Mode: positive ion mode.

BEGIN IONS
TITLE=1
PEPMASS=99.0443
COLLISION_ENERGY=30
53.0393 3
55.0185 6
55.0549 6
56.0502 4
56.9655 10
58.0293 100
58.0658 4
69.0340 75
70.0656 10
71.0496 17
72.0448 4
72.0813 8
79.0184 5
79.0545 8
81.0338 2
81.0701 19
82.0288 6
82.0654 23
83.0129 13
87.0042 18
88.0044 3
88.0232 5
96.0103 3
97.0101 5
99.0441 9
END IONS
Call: Best ion formula, uncertain: C5H7O2+. Possibly formed in the source. The spectrum may be mixed. RT = 269 s

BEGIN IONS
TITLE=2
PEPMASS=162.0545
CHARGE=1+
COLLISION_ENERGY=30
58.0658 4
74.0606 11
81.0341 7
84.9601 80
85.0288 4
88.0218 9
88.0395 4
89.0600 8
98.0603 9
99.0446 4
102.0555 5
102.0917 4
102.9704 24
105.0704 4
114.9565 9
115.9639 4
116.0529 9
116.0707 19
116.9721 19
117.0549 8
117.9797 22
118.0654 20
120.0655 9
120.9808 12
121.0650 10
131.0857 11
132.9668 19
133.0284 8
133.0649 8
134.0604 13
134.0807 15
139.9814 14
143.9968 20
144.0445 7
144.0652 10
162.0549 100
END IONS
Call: Best ion formula, uncertain: C9H8NO2+. The spectrum may be mixed. RT = 270 s

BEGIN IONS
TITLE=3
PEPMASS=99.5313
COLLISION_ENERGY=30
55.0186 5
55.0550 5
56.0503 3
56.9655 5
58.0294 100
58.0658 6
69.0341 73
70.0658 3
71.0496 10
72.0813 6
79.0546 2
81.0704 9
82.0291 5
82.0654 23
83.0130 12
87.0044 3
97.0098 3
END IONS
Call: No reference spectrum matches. No formula scored well. The spectrum may be mixed. RT = 269 s

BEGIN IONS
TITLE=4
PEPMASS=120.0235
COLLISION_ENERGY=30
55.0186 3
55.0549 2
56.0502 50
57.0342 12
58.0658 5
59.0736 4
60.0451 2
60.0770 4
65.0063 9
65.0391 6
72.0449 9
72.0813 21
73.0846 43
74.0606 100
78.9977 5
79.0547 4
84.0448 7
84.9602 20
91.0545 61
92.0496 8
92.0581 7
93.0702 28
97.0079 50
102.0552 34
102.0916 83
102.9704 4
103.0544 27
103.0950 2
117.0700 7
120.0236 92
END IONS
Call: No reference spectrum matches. No formula scored well. Small ions: 72.0449 C3H6NO+. The spectrum may be mixed. RT = 270 s

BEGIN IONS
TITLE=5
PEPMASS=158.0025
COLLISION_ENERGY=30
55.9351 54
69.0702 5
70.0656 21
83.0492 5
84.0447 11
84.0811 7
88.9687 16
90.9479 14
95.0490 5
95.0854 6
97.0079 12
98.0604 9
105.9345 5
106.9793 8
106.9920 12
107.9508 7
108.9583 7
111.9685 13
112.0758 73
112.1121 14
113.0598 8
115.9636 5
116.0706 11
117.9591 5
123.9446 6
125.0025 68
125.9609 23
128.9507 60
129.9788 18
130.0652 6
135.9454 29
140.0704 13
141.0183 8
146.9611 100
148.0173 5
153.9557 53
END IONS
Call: Probably not a sample metabolite as such: iron adduct ion, FeC5H10O2+. The spectrum may be mixed. RT = 269 s

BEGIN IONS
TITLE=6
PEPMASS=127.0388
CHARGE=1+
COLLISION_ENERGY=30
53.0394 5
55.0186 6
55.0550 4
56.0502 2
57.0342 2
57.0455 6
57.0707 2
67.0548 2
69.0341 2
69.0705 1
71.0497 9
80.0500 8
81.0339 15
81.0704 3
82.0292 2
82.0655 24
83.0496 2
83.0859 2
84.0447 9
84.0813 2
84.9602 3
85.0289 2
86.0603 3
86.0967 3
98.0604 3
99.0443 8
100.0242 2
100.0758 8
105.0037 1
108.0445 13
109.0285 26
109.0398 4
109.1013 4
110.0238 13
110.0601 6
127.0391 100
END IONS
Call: The ion is C6H7O3+. RT = 269 s

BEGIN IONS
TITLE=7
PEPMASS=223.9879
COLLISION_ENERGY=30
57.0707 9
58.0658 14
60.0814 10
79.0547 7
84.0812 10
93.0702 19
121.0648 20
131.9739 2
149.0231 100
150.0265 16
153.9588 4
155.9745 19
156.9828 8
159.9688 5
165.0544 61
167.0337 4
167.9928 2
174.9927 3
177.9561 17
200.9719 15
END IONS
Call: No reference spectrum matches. No formula scored well. The spectrum may be mixed. RT = 271 s

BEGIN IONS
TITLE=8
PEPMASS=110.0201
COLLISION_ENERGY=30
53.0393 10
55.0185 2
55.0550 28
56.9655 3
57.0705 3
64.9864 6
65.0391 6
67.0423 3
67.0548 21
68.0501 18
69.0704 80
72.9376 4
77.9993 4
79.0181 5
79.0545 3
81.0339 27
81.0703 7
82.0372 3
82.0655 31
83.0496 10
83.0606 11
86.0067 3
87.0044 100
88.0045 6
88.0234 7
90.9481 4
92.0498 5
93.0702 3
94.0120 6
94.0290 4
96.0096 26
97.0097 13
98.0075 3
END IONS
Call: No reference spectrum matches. No formula scored well. Small ions: 65.0391 C5H5+. The spectrum may be mixed. RT = 271 s

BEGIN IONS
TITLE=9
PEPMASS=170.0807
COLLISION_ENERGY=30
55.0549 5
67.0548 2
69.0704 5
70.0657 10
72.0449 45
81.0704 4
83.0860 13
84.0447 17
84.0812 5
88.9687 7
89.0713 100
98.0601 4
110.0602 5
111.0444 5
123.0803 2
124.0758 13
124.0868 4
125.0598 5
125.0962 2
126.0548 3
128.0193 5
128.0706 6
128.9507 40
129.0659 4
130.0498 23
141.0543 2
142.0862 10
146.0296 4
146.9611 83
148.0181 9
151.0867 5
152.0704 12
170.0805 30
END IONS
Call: Best ion formula, uncertain: C8H12NO3+. This ion alone may not settle the call. The spectrum may be mixed. RT = 271 s

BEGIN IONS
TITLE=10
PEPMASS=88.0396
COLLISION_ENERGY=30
53.0029 2
53.0393 4
56.9655 37
58.0658 4
59.0499 2
60.0450 13 C2H6NO+ (CO lost)
61.0291 20 C2H5O2+ (HCN lost)
69.0704 10
70.0293 6 C3H4NO+ (H2O lost)
70.0657 16
70.0738 2
71.0133 100 C3H3O2+ (NH3 lost)
71.0497 9
71.0860 3
72.0166 2
72.0449 16
72.9986 3
79.0183 5
88.0397 46 precursor
END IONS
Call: Best ion formula, uncertain: C3H6NO2+. This ion alone may not settle the call. The spectrum may be mixed. RT = 271 s

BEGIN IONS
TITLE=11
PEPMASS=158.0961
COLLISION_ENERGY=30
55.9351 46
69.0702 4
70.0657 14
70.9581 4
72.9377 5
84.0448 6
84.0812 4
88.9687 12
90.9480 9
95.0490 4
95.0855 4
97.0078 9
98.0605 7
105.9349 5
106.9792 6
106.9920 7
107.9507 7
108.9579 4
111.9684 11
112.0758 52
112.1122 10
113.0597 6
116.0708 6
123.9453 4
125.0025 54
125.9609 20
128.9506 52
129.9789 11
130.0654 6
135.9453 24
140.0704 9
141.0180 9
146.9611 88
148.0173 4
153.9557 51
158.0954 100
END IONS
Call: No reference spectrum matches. No formula scored well. Small ions: 130.0654 C9H8N+, 70.0657 C4H8N+. Possible markers: 70.0657 (proline immonium). The spectrum may be mixed. RT = 269 s

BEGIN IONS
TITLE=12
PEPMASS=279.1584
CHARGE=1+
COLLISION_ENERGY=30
57.0706 26 C4H9+
149.0231 100 C8H5O3+
150.0264 5
END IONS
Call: [M+H]+ of C16H22O4; a weak lead is Dibutyl phthalate, CCCCOC(=O)c1ccccc1C(=O)OCCCC or something close to it. RT = 269 s.
Structure candidates for C16H22O4 [M+H]+, most likely first: Dibutyl phthalate, CCCCOC(=O)c1ccccc1C(=O)OCCCC: 0.55; Diisobutyl phthalate, CC(C)COC(=O)c1ccccc1C(=O)OCC(C)C: 0.11; other: 0.34

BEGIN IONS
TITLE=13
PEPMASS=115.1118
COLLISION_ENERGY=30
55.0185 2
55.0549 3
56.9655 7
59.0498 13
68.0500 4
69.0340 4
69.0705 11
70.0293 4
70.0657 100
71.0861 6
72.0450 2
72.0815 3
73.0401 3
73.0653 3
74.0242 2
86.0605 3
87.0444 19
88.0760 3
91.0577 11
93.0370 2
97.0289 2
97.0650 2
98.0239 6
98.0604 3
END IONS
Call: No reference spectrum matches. No formula scored well. Small ions: 71.0861 C5H11+, 70.0657 C4H8N+, 69.0705 C5H9+, 59.0498 C3H7O+. Possible markers: 70.0657 (proline immonium). The spectrum may be mixed. RT = 268 s

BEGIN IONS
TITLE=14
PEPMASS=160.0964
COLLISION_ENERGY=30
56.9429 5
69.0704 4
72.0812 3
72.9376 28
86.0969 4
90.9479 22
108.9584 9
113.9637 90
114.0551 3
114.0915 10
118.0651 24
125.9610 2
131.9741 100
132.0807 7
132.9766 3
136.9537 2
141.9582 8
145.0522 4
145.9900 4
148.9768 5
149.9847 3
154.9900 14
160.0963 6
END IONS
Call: Best ion formula, uncertain: C7H14NO3+. Some main peaks are unassigned, so the spectrum may be mixed. The spectrum may be mixed. RT = 269 s

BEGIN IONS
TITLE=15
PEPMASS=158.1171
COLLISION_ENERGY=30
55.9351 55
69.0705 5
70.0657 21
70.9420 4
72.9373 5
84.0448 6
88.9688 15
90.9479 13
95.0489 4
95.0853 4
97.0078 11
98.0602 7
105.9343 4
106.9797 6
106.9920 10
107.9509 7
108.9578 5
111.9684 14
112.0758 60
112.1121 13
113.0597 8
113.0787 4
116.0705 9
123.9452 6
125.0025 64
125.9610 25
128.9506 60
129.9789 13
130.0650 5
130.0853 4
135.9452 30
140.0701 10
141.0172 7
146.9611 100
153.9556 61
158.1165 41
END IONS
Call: C8H16NO2+; most likely C8H15NO2 as [M+H]+. No structure assigned. Some main peaks are unassigned, so the spectrum may be mixed. The spectrum may be mixed. RT = 270 s

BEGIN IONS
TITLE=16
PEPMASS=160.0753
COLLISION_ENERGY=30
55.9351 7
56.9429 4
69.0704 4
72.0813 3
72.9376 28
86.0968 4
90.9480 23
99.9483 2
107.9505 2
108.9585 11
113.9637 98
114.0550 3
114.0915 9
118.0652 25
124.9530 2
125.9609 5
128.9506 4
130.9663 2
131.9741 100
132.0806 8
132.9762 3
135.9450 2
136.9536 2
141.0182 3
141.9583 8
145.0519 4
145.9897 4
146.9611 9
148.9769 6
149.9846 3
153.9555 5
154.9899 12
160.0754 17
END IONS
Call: Best ion formula, uncertain: C10H10NO+. This spectrum alone may not be enough to confirm it. Some main peaks are unassigned, so the spectrum may be mixed. The spectrum may be mixed. RT = 269 s

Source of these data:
Organism: Mus musculus
Acquired on: Thermo Q Exactive Orbitrap
Treatment: unilateral ischemia-reperfusion (UIR)
Method: positive mode
Strain: C57BL/6
Material: kidney
Time: day 21 after surgery
Run details: surgery: UIR
Study: The metabolomic resetting effect of FG4592 in AKI to CKD transition-day 21
